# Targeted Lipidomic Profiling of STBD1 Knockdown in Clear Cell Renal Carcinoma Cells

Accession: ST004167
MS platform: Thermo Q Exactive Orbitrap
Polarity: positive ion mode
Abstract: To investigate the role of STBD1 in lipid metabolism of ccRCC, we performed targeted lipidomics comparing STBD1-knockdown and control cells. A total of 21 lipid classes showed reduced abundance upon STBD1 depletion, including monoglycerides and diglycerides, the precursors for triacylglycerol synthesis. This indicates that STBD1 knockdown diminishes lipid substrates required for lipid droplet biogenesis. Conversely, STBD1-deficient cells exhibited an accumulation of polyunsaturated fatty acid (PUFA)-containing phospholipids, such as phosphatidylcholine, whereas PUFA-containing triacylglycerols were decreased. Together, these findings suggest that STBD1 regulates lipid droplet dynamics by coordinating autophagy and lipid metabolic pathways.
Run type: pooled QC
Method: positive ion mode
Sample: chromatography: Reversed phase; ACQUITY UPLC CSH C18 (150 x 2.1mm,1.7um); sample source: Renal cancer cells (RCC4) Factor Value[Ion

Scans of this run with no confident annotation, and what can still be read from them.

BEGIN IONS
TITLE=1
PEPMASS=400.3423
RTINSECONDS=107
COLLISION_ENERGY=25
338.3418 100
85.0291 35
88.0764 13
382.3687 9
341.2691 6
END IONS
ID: Ion formula C23H46NO4+; adduct and structure open. The spectrum may be mixed.

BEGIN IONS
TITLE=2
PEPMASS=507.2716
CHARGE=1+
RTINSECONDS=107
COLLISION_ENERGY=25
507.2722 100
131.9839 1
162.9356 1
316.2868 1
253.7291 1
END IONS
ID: Ion formula C29H40NaO6+; adduct and structure open. Another ion of the same compound would help confirm this.

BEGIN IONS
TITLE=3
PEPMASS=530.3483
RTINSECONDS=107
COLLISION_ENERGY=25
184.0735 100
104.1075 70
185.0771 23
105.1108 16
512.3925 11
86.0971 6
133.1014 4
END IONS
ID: Fragments with one fitting formula: 104.1075 C5H14NO+, 86.0971 C5H12N+. Commonly read as 104.1075 (choline), though other structures fit. The spectrum may be mixed.

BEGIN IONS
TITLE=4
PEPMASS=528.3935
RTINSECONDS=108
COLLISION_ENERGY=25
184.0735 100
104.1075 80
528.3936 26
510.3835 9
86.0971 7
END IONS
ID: Fragments with one fitting formula: 104.1075 C5H14NO+, 86.0971 C5H12N+. Commonly read as 104.1075 (choline), though other structures fit.

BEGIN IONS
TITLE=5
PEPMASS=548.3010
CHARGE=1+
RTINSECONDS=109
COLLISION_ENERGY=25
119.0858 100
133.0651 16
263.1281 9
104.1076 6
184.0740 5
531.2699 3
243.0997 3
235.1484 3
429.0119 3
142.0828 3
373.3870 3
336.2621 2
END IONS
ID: Fragments with one fitting formula: 119.0858 C9H11+, 104.1076 C5H14NO+.

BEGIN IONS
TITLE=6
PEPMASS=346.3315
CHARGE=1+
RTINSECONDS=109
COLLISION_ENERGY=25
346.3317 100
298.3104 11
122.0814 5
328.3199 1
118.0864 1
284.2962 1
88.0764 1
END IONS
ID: Ion formula C20H44NO3+; adduct and structure open.

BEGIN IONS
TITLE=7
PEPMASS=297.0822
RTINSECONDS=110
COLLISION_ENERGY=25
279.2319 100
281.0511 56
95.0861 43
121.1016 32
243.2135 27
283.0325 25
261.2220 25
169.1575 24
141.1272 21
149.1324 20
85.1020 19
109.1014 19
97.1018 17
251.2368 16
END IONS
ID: Fragments with one fitting formula: 95.0861 C7H11+, 85.1020 C6H13+.

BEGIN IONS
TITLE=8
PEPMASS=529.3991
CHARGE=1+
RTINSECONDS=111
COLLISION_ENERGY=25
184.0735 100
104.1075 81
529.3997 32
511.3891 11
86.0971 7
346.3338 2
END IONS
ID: Tentative formulas, best first: C32H53N2O4+, score 0.76. If right, neutral C32H52N2O4, [M+H]+. Under C32H53N2O4+: main product ions: 104.1075 C5H14NO+, 86.0971 C5H12N+.

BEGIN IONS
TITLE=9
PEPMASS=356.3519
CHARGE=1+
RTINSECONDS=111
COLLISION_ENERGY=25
356.3524 100 precursor
338.3412 2
106.0869 1 C4H12NO2+
88.0761 1 C4H10NO+
89.0841 1
89.0904 1
END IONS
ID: Best ion formula, uncertain: C22H46NO2+.
Ranked candidates: n-oleyldiethanolamine, CCCCCCCCC=CCCCCCCCCN(CCO)CCO as [M+H]+ 0.14; 16-cyclohexylhexadecanoic acid, O=C(O)CCCCCCCCCCCCCCCC1CCCCC1 as [M+NH4]+ 0.05; not listed 0.81

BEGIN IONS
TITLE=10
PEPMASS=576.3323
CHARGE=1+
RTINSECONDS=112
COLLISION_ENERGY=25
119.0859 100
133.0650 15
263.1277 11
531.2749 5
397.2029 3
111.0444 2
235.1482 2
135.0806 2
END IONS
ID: Fragments with one fitting formula: 133.0650 C9H9O+, 119.0859 C9H11+.

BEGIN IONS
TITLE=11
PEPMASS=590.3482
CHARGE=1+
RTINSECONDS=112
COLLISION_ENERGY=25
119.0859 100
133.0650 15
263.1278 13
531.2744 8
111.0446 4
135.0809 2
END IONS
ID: Tentative formulas, best first: C28H52N3O8S+, score 0.08. Fragments with one fitting formula: 133.0650 C9H9O+, 119.0859 C9H11+.

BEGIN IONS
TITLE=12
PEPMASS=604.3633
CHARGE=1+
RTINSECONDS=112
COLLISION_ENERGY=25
119.0859 100 C9H11+
133.0650 21 C9H9O+
184.0735 13 C9H12O4+•
263.1254 8
267.7020 8
END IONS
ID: Best ion formula, uncertain: C37H50NO6+.

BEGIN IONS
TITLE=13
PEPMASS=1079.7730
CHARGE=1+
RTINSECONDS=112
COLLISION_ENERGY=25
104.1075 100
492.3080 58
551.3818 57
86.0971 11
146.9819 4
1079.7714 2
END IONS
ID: Fragments with one fitting formula: 104.1075 C5H14NO+, 86.0971 C5H12N+. Commonly read as 104.1075 (choline), though other structures fit.

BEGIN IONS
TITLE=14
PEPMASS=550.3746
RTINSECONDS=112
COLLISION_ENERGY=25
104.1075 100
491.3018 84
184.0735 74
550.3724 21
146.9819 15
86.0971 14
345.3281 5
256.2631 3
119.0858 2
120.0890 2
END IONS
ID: Fragments with one fitting formula: 104.1075 C5H14NO+, 86.0971 C5H12N+. Commonly read as 104.1075 (choline), though other structures fit.

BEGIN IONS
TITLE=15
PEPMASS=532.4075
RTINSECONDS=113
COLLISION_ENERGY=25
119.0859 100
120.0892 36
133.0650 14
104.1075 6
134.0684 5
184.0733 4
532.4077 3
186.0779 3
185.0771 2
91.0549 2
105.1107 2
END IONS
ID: Fragments with one fitting formula: 133.0650 C9H9O+, 119.0859 C9H11+, 104.1075 C5H14NO+. The spectrum may be mixed.

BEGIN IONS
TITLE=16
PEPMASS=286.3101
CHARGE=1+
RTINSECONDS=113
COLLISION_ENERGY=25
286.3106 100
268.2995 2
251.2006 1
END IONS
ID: Ion formula C18H40NO+; adduct and structure open. A better scan would help confirm this.

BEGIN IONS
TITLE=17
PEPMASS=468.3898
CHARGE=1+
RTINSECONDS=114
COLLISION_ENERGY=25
89.0604 100
133.0860 63
177.1125 20
85.1019 18 C6H13+
283.1748 16
451.3621 13
257.2469 7
89.9420 6
END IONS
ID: Ion C24H54NO7+, likely [M+NH4]+ of C24H50O7; structure open. Class: Organooxygen compounds.
Ranked candidates for C24H50O7 [M+NH4]+: Hexaethylene glycol monododecyl ether, CCCCCCCCCCCCOCCOCCOCCOCCOCCOCCO 0.32; CCCCCCCCCCC(C)OCCOCCOCCOCCOCCOCCO (in silico) 0.05; not listed 0.63

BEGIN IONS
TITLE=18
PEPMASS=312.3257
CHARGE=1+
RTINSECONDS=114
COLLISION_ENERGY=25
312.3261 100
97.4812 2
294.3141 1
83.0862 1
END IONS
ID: Best ion formula, uncertain: C20H42NO+. A better scan would help confirm this.

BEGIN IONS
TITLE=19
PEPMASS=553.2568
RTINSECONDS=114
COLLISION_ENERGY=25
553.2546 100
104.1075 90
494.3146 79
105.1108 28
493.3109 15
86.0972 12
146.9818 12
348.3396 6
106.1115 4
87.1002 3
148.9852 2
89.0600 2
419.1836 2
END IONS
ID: Fragments with one fitting formula: 104.1075 C5H14NO+, 86.0972 C5H12N+. Commonly read as 104.1075 (choline), though other structures fit. The spectrum may be mixed.

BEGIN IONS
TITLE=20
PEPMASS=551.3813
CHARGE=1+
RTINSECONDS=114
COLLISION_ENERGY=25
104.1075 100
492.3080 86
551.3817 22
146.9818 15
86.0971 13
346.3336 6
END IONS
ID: Fragments with one fitting formula: 104.1075 C5H14NO+, 86.0971 C5H12N+. Commonly read as 104.1075 (choline), though other structures fit.

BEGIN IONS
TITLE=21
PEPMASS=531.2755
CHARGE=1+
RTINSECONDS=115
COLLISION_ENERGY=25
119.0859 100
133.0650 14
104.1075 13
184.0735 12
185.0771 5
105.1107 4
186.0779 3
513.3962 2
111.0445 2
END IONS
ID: Tentative formulas, best first: C21H43N2O13+, score 0.21. Fragments with one fitting formula: 133.0650 C9H9O+, 119.0859 C9H11+, 104.1075 C5H14NO+.

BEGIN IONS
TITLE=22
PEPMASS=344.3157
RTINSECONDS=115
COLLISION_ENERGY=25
88.0763 100 C4H10NO+
344.3160 51 precursor
283.2633 42
106.0867 21 C4H12NO2+
END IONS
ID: Tentatively N,N-bis(2-hydroxyethyl)hexadecanamide, CCCCCCCCCCCCCCCC(=O)N(CCO)CCO or a related isomer (C20H41NO3, [M+H]+). Class: Fatty Acyls.
Ranked candidates for C20H41NO3 [M+H]+: N,N-bis(2-hydroxyethyl)hexadecanamide, CCCCCCCCCCCCCCCC(=O)N(CCO)CCO 0.65; 2-(2-hydroxyethylamino)ethyl hexadecanoate, CCCCCCCCCCCCCCCC(=O)OCCNCCO (in silico) 0.04; not listed 0.31

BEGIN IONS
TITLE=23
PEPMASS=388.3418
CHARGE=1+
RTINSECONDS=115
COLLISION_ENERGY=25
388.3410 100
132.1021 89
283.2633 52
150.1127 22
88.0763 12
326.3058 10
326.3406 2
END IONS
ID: Fragments with one fitting formula: 150.1127 C6H16NO3+, 132.1021 C6H14NO2+, 88.0763 C4H10NO+.

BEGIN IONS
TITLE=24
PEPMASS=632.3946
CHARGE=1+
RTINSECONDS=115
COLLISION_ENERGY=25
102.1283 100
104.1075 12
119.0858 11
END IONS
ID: Tentative formulas, best first: C39H54NO6+, score 0.85. Under C39H54NO6+: peaks explained: 119.0858 C9H11+, 104.1075 C5H14NO+, 102.1283 C6H16N+.

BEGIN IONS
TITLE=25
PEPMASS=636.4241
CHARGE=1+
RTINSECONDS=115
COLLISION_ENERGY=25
184.0735 100 C5H15NO4P+
636.4229 6 precursor
86.0971 3
104.1075 3
492.3088 2
END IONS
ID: Ion C32H63NO9P+, likely [M+H]+ of C32H62NO9P; structure open. Class: Glycerophospholipids.

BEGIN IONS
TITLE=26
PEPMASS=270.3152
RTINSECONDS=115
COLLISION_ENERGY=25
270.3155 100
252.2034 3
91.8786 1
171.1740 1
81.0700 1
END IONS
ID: Best ion formula, uncertain: C18H40N+.

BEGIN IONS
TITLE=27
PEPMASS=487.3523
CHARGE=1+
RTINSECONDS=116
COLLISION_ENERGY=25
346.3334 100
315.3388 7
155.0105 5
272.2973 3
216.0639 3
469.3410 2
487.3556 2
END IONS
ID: Tentative formulas, best first: C29H47N2O4+, score 0.72. If right, neutral C29H46N2O4, [M+H]+.

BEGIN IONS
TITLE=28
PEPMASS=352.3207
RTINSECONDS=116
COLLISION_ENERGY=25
335.2941 100
102.1282 62
95.0861 59 C7H11+
81.0706 49 C6H9+
109.1017 46 C8H13+
123.1170 27 C9H15+
83.0860 19 C6H11+
137.1323 18 C10H17+
317.2837 18
141.1279 14 C9H17O+
97.1016 12 C7H13+
121.1016 8 C9H13+
161.1323 8 C12H17+
195.1748 8 C13H23O+
END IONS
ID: Ion formula C22H42NO2+; adduct and structure open.

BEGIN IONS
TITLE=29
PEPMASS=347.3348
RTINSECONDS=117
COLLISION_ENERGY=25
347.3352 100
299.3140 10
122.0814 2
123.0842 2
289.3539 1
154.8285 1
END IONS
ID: Ion formula C20H44NO3+; adduct and structure open. What was isolated is the M+1 isotope of that ion.
